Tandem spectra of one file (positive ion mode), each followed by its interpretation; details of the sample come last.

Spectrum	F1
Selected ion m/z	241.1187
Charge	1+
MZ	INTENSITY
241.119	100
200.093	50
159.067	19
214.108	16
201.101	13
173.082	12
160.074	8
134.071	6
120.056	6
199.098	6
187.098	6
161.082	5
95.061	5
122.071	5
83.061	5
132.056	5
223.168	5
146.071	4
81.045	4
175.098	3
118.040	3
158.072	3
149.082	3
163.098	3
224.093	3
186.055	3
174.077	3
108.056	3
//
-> Tentative composition C12H13N6+. This ion alone may not settle the call. Estimated probability 0.57. RT = 19.8 min.
Fragment ions: 241.119: C12H13N6+ (precursor) | 224.093: C12H10N5+ | 214.108: C11H12N5+ | 201.101: C10H11N5+• | 200.093: C10H10N5+ | 199.098: C11H11N4+ | 187.098: C10H11N4+ | 175.098: C9H11N4+ | 173.082: C9H9N4+ | 163.098: C8H11N4+ | 161.082: C8H9N4+ | 160.074: C8H8N4+• | 159.067: C8H7N4+ | 158.072: C9H8N3+ | 149.082: C7H9N4+ | 146.071: C8H8N3+ | 134.071: C7H8N3+ | 132.056: C7H6N3+ | 122.071: C6H8N3+ | 120.056: C6H6N3+ | 118.040: C6H4N3+ | 108.056: C5H6N3+ | 95.061: C5H7N2+ | 83.061: C4H7N2+ | 81.045: C4H5N2+

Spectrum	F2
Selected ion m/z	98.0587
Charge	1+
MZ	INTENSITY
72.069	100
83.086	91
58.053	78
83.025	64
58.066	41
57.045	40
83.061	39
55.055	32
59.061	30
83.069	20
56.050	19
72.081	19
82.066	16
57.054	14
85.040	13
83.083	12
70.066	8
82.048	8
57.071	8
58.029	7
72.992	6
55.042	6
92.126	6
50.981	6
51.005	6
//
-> Small ions: 82.066 C5H8N+, 58.066 C3H8N+, 57.045 C2H5N2+, 56.050 C3H6N+, 55.055 C4H7+. RT = 17.8 min

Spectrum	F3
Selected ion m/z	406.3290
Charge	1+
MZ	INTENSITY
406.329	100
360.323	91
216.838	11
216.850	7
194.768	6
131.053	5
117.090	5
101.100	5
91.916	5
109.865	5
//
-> C23H45NNaO3+; most likely C23H45NO3 as [M+Na]+. No structure assigned. RT = 18.2 min

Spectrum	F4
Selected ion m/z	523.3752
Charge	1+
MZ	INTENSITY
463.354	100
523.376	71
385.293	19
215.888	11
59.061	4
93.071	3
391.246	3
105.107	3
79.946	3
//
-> Tentative composition C32H52NaO4+. Estimated probability 0.81. RT = 17.3 min.
Fragment ions: 523.376: C32H52NaO4+ (precursor) | 463.354: C30H48NaO2+

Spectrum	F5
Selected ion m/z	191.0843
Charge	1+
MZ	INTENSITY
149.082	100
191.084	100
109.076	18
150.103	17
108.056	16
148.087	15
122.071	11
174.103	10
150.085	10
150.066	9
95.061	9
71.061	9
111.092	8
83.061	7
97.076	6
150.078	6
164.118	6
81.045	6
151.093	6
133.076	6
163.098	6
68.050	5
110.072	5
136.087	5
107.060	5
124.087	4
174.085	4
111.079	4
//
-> Small ions: 111.092 C6H11N2+, 97.076 C5H9N2+, 83.061 C4H7N2+, 71.061 C3H7N2+, 68.050 C4H6N+. RT = 18.8 min

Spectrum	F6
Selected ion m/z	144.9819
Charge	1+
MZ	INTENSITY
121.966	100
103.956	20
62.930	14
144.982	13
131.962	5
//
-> Reads as inorganic or metal-containing ion. Estimated probability 0.80. RT = 19.9 min

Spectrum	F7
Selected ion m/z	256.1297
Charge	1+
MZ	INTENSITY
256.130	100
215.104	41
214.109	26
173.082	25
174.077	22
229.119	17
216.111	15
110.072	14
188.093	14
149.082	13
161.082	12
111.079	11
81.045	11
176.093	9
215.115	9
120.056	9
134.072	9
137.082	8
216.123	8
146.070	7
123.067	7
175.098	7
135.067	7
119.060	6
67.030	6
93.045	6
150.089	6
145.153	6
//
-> Losses from the precursor: HCN to 229.119, C6H10O4 to 110.072. Small ions: 135.067 C6H7N4+, 134.072 C7H8N3+, 123.067 C5H7N4+, 120.056 C6H6N3+, 119.060 C7H7N2+, 110.072 C5H8N3+, 93.045 C5H5N2+, 81.045 C4H5N2+, 67.030 C3H3N2+. Commonly read as 110.072 (histidine immonium), though other structures fit. RT = 19.6 min

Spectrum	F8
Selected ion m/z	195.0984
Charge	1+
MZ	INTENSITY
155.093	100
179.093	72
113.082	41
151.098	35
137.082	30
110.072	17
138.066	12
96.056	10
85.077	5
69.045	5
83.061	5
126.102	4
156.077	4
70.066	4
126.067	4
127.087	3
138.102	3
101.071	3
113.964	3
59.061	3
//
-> Small ions: 151.098 C7H11N4+, 137.082 C6H9N4+, 113.082 C4H9N4+, 110.072 C5H8N3+, 96.056 C4H6N3+, 85.077 C4H9N2+. Commonly read as 110.072 (histidine immonium), though other structures fit. RT = 18.8 min

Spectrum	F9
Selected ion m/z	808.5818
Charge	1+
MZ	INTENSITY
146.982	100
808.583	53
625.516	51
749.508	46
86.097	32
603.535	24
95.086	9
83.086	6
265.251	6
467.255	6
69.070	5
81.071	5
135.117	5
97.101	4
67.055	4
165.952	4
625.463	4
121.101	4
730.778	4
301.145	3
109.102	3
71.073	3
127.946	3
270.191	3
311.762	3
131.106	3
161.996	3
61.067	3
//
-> C44H84NNaO8P+; most likely C44H84NO8P as [M+Na]+. No structure assigned. Class: Glycerophospholipids. Estimated probability 0.70. RT = 17.3 min.
Fragment ions: 808.583: C44H84NNaO8P+ (precursor) | 467.255: C23H41NaO6P+ | 265.251: C16H34NaO+ | 146.982: C2H5NaO4P+ | 135.117: C10H15+ | 97.101: C7H13+ | 95.086: C7H11+ | 86.097: C5H12N+ | 83.086: C6H11+ | 81.071: C6H9+ | 69.070: C5H9+ | 67.055: C5H7+

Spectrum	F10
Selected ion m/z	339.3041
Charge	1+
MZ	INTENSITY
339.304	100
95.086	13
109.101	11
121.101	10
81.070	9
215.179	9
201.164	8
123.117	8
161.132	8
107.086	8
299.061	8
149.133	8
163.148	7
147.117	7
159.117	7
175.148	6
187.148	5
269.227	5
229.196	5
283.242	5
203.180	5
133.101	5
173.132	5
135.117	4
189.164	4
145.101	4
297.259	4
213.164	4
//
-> Tentative composition C25H39+. Estimated probability 0.58. RT = 17.2 min.
Structure candidates for C25H42O2 [M+H-2H2O]+, most likely first: CC(=CCCC(C)C1CCC2(C)CC3(O)C(C)CCC3C(C)=CCC12)CO 0.11 | CC(=CCCC(C)C1(O)CCC(C)=CCC=C(C)CCC=C(C)CC1)CO 0.04 | something else 0.85
Fragment ions: 339.304: C25H39+ (precursor) | 297.259: C22H33+ | 283.242: C21H31+ | 269.227: C20H29+ | 229.196: C17H25+ | 215.179: C16H23+ | 213.164: C16H21+ | 203.180: C15H23+ | 201.164: C15H21+ | 189.164: C14H21+ | 187.148: C14H19+ | 175.148: C13H19+ | 173.132: C13H17+ | 163.148: C12H19+ | 161.132: C12H17+ | 159.117: C12H15+ | 149.133: C11H17+ | 147.117: C11H15+ | 145.101: C11H13+ | 135.117: C10H15+ | 133.101: C10H13+ | 123.117: C9H15+ | 121.101: C9H13+ | 109.101: C8H13+ | 107.086: C8H11+ | 95.086: C7H11+ | 81.070: C6H9+

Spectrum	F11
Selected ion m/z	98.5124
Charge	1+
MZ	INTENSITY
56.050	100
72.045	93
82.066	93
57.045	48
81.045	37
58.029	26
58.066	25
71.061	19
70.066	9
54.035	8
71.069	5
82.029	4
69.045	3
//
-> Not annotated. RT = 19.0 min

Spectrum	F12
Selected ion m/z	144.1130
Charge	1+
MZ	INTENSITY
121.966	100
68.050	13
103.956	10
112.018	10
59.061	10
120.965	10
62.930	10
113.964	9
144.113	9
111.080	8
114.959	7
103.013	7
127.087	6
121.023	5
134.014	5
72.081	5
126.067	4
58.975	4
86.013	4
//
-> Ion formula C6H14N3O+; adduct and structure open. This ion alone may not settle the call. Much of the strong signal is not assigned to this ion. RT = 17.7 min

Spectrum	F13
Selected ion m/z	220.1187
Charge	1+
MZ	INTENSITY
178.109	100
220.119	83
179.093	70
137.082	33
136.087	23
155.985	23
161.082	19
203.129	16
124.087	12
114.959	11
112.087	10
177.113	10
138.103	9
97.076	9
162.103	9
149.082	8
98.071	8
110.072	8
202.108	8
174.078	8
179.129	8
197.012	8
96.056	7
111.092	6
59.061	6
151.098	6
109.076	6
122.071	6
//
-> Tentative composition C10H14N5O+. Estimated probability 0.69. RT = 20.0 min.
Fragment ions: 220.119: C10H14N5O+ (precursor) | 202.108: C10H12N5+ | 179.093: C8H11N4O+ | 178.109: C8H12N5+ | 174.078: C8H8N5+ | 162.103: C9H12N3+ | 161.082: C8H9N4+ | 151.098: C7H11N4+ | 149.082: C7H9N4+ | 138.103: C7H12N3+ | 137.082: C6H9N4+ | 136.087: C7H10N3+ | 124.087: C6H10N3+ | 122.071: C6H8N3+ | 112.087: C5H10N3+ | 111.092: C6H11N2+ | 110.072: C5H8N3+ | 109.076: C6H9N2+ | 98.071: C4H8N3+ | 97.076: C5H9N2+ | 96.056: C4H6N3+ | 59.061: C2H7N2+

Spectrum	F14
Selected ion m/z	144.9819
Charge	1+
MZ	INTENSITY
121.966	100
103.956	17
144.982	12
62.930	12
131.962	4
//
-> Reads as inorganic or metal-containing ion. Estimated probability 0.80. RT = 18.7 min

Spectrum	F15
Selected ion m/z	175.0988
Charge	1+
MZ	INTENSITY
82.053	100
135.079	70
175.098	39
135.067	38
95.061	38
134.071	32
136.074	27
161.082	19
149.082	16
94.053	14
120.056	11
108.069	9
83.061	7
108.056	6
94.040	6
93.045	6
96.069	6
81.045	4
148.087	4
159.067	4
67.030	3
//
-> Small ions: 149.082 C7H9N4+, 135.067 C6H7N4+, 134.071 C7H8N3+, 120.056 C6H6N3+, 108.056 C5H6N3+, 95.061 C5H7N2+, 94.040 C4H4N3+, 93.045 C5H5N2+, 83.061 C4H7N2+. RT = 19.3 min

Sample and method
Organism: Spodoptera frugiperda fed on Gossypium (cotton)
Instrument: Q Exactive
Preparation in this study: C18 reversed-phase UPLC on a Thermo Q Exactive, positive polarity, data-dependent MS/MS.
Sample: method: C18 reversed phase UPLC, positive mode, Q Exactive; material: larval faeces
Study: Massive Cotton pos gutcontent faeces
MassIVE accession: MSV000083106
